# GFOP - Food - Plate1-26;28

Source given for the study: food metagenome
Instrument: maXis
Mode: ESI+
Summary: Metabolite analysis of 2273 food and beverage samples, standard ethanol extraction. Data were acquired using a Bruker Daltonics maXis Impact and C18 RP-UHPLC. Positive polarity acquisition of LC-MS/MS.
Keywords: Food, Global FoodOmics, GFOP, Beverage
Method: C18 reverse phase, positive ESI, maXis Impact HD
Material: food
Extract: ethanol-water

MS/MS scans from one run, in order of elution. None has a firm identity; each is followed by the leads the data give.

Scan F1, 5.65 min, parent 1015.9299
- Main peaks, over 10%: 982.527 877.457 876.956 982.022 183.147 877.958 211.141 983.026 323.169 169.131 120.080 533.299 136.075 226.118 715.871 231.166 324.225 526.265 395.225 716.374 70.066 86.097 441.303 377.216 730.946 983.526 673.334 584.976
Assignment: By mass alone: 86.097 C5H12N+, 70.066 C4H8N+. Possible markers: 86.097 (leucine or isoleucine immonium), 70.066 (proline immonium).

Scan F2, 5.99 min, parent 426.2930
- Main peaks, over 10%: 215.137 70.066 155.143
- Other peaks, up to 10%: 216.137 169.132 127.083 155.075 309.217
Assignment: Ion formula probably C20H45NO6P+. This scan alone may not settle the call. Much of the strong signal is not assigned to this ion.

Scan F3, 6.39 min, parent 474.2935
- Main peaks, over 10%: 263.136 [C10H25NaO4P+] 264.136 70.066 [C4H8N+] 127.085
- Other peaks, up to 10%: 155.080 166.084 [C7H13NNaO2+] 155.142 [C10H19O+]
Assignment: A weak lead: LPC O-14:1, C22H46NO6P, [M+Na]+. This ion alone may not settle the call.
